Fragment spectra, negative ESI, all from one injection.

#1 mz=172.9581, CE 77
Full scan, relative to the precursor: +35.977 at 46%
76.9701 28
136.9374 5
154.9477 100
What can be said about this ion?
Ion formula probably C2H5O5S2-. This scan alone may not settle the call. Confidence 0.87. tR 18.8 min.
Annotated peaks: 154.9477 = C2H3O4S2- (H2O lost); 136.9374 = C2HO3S2- (2 H2O lost); 76.9701 = CHO2S- (CH4O3S lost)

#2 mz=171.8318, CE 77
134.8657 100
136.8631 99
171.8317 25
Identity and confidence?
Reads as inorganic or metal-containing ion. This scan alone may not settle the call. Confidence 0.78. tR 18.7 min.

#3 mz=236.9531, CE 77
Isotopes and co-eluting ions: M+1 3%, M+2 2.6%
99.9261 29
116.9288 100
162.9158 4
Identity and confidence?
Reads as metal adduct ion. Confidence 0.53. tR 18.8 min.

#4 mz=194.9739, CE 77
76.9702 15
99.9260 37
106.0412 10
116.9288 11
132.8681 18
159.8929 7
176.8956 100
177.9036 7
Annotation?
Reads as inorganic or metal-containing ion. Confidence 0.80. The spectrum may be mixed. tR 18.7 min.

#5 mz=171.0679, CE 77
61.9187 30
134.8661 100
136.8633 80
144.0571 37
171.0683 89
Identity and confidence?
The ion is C9H7N4-. This scan alone may not settle the call. The spectrum may be mixed. tR 18.7 min.

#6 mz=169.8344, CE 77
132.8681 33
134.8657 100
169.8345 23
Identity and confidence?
Reads as inorganic or metal-containing ion. This scan alone may not settle the call. Confidence 0.77. tR 18.8 min.

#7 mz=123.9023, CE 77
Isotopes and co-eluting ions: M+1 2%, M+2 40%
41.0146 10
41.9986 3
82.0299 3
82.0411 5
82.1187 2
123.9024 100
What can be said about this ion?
Formula: undetermined. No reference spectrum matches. tR 18.8 min.

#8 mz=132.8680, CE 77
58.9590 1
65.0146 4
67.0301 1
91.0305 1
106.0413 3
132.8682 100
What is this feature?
Formula: undetermined. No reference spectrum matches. tR 18.8 min.

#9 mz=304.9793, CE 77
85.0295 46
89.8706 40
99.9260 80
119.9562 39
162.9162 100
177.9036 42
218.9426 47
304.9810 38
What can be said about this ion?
Reads as inorganic or metal-containing ion. Confidence 0.80. tR 18.7 min.

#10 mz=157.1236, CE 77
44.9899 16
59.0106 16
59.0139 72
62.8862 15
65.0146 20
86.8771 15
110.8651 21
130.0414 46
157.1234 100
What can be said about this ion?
C9H17O2-; most likely C9H18O2 as [M-H]-. No structure assigned. The spectrum may be mixed. tR 18.7 min.

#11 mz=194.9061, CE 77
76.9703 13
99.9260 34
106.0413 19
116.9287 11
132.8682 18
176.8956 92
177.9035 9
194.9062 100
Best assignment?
Reads as inorganic or metal-containing ion. Confidence 0.80. tR 18.8 min.

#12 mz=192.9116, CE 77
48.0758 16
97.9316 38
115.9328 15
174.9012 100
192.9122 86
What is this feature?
Reads as inorganic or metal-containing ion. Confidence 0.65. tR 18.8 min.

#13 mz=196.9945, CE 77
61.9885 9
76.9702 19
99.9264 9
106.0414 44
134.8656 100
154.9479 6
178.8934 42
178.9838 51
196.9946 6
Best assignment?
Reads as inorganic or metal-containing ion. Confidence 0.80. The spectrum may be mixed. tR 18.7 min.

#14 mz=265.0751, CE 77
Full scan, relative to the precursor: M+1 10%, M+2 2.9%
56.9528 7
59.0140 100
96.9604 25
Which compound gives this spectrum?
C10H17O6S-; most likely C10H18O6S as [M-H]-. No structure assigned. Confidence 0.73. tR 18.8 min.
Annotated peaks: 96.9604 = HO4S-; 59.0140 = C2H3O2-

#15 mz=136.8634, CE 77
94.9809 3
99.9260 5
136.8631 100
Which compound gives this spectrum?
Reads as inorganic or metal-containing ion. This scan alone may not settle the call. Confidence 0.78. tR 18.7 min.

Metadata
MS platform: Thermo Orbitrap Exploris 240
Run type: pooled QC
Run details: material: Bacterial cells
Project: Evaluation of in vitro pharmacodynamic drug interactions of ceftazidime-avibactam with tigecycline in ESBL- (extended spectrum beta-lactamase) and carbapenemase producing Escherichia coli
